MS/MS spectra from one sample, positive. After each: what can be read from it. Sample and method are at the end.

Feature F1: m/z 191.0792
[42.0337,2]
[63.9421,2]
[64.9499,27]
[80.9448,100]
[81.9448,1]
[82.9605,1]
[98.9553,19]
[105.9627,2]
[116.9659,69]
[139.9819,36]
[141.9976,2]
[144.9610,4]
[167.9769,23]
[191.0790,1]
Ion formula C8H12N2NaO2+; adduct and structure open. Another ion of the same compound would help confirm this. Much of the strong signal is not assigned to this ion. The spectrum may be mixed. tR 344 s. Collision energy 35.

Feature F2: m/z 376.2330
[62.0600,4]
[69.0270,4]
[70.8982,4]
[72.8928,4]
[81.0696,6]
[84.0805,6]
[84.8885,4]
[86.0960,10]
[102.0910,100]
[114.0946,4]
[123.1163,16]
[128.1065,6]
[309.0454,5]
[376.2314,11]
Tentative composition C18H34NO7+. Estimated probability 0.58. tR 340 s. Collision energy 35.

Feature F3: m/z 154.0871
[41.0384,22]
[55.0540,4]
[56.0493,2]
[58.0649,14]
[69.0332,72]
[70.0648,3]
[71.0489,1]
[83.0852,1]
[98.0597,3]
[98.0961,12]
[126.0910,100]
Neutral losses: CO to 126.0910. No formula scored well. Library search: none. tR 359 s. Collision energy 35.

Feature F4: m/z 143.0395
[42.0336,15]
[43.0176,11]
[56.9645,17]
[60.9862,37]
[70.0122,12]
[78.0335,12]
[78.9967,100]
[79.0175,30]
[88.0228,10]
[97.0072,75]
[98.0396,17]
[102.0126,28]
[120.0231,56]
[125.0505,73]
No formula scored well. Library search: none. The spectrum may be mixed. tR 339 s. Collision energy 35.

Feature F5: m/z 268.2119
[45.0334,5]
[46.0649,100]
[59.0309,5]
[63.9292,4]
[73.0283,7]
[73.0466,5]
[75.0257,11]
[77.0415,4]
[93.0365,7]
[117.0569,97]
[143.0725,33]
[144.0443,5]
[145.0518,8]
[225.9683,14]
No formula scored well. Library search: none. The spectrum may be mixed. tR 403 s. Collision energy 35.

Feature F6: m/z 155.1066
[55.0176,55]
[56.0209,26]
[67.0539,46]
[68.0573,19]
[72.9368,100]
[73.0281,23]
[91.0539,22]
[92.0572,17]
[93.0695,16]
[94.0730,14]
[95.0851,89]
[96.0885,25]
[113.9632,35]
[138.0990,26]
Neutral losses: C2H4O2 to 95.0851. C9H15O2+; most likely C9H14O2 as [M+H]+. No structure assigned. The spectrum may be mixed. tR 354 s. Collision energy 35.

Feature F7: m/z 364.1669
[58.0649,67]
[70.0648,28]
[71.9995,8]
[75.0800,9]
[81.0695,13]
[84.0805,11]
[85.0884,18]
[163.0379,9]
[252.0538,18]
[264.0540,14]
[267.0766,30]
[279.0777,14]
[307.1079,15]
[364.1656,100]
Ranked ion formulas (unconfirmed): C19H27NO4P+ 0.80. The first would be C19H26NO4P as [M+H]+. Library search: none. tR 371 s. Collision energy 35.

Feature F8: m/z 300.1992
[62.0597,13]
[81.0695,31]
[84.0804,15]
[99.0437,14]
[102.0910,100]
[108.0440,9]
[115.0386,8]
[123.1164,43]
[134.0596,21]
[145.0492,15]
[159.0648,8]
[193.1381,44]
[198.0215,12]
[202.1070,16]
No formula scored well. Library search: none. tR 372 s. Collision energy 35.

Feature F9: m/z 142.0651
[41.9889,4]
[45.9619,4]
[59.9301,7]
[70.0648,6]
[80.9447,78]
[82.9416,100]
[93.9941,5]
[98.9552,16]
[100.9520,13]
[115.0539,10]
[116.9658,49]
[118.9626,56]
Tentative composition C10H8N+. May be an in-source fragment. Much of the strong signal is not assigned to this ion. The spectrum may be mixed. tR 347 s. Collision energy 35.

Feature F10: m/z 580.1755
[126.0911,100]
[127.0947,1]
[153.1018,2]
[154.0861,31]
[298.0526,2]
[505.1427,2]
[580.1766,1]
No formula scored well. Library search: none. tR 358 s. Collision energy 35.

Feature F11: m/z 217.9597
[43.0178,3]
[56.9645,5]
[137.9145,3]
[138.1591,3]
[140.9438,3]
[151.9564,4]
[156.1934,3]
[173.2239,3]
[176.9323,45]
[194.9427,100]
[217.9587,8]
Probably not a sample metabolite as such: salt cluster ion, C4H7NO3NaK2+. Estimated probability 0.97. tR 339 s. Collision energy 35.

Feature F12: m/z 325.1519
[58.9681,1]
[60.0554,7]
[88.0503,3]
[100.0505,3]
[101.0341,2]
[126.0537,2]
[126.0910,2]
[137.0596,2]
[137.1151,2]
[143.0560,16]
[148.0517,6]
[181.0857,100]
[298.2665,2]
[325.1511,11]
C14H21N4O5+; most likely C14H20N4O5 as [M+H]+. No structure assigned. Estimated probability 0.71. tR 361 s. Collision energy 35.

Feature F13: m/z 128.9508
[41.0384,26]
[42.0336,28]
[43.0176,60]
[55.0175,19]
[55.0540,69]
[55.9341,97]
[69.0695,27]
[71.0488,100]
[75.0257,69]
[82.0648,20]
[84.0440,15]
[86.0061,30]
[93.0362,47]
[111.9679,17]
Tentative composition C2H3Cl2O2+. The call may need more than this one scan. Much of the strong signal is not assigned to this ion. tR 379 s. Collision energy 35.

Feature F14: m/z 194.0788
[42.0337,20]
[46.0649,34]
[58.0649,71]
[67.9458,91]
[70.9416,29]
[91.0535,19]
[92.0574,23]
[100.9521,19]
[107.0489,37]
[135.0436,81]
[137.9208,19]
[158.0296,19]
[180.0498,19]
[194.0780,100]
Ion formula C8H13NNaO3+; adduct and structure open. Another ion of the same compound would help confirm this. tR 387 s. Collision energy 35.

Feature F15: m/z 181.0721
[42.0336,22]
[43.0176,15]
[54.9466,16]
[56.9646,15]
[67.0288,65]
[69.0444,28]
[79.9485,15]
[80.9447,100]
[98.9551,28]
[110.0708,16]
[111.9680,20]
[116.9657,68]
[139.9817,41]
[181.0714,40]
Tentatively Theobromine, Cn1cnc2c1c(=O)[nH]c(=O)n2C (C7H8N4O2, [M+H]+). Much of the strong signal is not assigned to this ion. tR 335 s. Collision energy 35.

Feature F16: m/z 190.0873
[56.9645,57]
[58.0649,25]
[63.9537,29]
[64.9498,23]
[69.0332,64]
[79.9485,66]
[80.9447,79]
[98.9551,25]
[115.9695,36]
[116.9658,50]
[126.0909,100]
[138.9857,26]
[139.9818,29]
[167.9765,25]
Reads as multiply charged ion. Another ion of the same compound would help confirm this. Estimated probability 0.90. tR 358 s. Collision energy 35.

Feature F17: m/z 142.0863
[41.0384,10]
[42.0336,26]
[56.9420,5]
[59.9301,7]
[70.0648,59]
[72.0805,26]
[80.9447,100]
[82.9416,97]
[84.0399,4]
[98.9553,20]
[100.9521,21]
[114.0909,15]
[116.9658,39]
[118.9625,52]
Ion formula C7H12NO2+; adduct and structure open. Much of the strong signal is not assigned to this ion. The spectrum may be mixed. tR 355 s. Collision energy 35.

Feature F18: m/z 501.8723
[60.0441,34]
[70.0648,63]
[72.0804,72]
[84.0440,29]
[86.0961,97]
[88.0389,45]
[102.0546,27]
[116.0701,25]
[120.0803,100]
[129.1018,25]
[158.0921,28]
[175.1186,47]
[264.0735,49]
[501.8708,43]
No formula scored well. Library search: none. tR 385 s. Collision energy 35.

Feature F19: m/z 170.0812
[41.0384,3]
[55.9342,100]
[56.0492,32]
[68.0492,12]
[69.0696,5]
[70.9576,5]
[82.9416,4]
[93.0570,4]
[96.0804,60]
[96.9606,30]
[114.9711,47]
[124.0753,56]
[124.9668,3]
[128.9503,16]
Neutral losses: CH2O2 to 124.0753, C2H2O3 to 96.0804. Tentative composition C8H12NO3+. Much of the strong signal is not assigned to this ion. tR 372 s. Collision energy 35.

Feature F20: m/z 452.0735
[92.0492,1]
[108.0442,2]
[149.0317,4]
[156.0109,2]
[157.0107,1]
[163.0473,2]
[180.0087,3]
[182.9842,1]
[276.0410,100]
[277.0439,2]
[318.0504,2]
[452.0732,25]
Neutral losses: C6H8O6 to 276.0410. Likely Cc1cc(N(C2OC(C(=O)O)C(O)C(O)C2O)S(=O)(=O)c2ccc(N)cc2)no1 (C16H19N3O9S, [M+Na]+). Estimated probability 0.72. tR 394 s. Collision energy 35.
Ranked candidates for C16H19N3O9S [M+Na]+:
  Cc1cc(N(C2OC(C(=O)O)C(O)C(O)C2O)S(=O)(=O)c2ccc(N)cc2)no1: 0.72
  none of these: 0.28

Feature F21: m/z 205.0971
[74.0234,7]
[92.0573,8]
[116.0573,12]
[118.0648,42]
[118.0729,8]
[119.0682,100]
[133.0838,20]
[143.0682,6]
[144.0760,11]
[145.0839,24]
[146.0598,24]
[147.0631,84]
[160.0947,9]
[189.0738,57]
Ion formula C11H13N2O2+; adduct and structure open. Much of the strong signal is not assigned to this ion. tR 346 s. Collision energy 35.

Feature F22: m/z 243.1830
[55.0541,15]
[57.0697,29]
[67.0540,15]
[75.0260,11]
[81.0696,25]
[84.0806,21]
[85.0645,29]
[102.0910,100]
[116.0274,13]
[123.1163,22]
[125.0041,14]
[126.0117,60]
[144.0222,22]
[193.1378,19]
No formula scored well. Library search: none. The spectrum may be mixed. tR 337 s. Collision energy 35.

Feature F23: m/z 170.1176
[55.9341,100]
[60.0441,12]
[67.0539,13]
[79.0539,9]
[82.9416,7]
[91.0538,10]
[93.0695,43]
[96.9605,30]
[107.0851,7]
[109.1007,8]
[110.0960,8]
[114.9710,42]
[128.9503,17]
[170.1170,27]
C9H16NO2+; most likely C9H15NO2 as [M+H]+. No structure assigned. Much of the strong signal is not assigned to this ion. tR 351 s. Collision energy 35.

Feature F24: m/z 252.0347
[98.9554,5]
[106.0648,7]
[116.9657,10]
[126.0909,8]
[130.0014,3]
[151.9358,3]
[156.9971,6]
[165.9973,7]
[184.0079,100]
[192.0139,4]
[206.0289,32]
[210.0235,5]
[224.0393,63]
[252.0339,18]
Neutral losses: CO to 224.0393, CH2O2 to 206.0289. Ranked ion formulas (unconfirmed): C7H10NO9+ 0.87. The first would be C7H9NO9 as [M+H]+. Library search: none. tR 387 s. Collision energy 35.

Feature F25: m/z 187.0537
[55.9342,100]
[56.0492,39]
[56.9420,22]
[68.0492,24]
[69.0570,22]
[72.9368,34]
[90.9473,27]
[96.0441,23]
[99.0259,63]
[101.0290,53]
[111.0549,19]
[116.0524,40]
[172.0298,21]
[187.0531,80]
Tentative composition C7H11N2O2S+. Estimated probability 0.54. tR 391 s. Collision energy 35.
Ranked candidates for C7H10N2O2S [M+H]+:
  CCc1[nH]c(=O)[nH]c(=O)c1SC (in silico): 0.07
  CSC1=NC(=O)NC(=O)C1(C)C (in silico): 0.04
  none of these: 0.89

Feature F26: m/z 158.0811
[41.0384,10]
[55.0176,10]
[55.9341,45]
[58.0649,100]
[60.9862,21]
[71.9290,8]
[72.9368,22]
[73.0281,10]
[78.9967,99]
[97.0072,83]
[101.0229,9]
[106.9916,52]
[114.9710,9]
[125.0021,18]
Tentative composition C7H12NO3+. Much of the strong signal is not assigned to this ion. The spectrum may be mixed. tR 327 s. Collision energy 35.

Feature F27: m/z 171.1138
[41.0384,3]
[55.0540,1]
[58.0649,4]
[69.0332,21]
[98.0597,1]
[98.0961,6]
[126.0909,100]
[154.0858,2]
Neutral losses: CH3NO to 126.0909. No formula scored well. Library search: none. tR 359 s. Collision energy 35.

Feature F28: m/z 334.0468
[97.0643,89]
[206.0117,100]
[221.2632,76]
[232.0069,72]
Tentatively N4-acetyl-5-hydroxysulfamethoxazole*, CC(=O)Nc1ccc(S(=O)(=O)Nc2cc(CO)on2)cc1 (C12H13N3O5S, [M+Na]+). Class: Benzene and substituted derivatives. Another ion of the same compound would help confirm this. Estimated probability 0.57. tR 399 s. Collision energy 35.

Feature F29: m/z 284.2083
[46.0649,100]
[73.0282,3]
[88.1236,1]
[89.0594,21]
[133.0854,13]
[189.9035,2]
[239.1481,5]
No formula scored well. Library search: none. tR 356 s. Collision energy 35.

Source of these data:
Sample origin: Homo sapiens
Mass spectrometer: Thermo Orbitrap Fusion Lumos Tribrid
Method: reversed-phase positive
Clinical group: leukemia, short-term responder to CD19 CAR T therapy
Material: bone marrow serum
Time: day 28 after CAR T infusion
Treatment: CD19 CAR T cell therapy
Run details: sample source: Bone marrow serum
Study: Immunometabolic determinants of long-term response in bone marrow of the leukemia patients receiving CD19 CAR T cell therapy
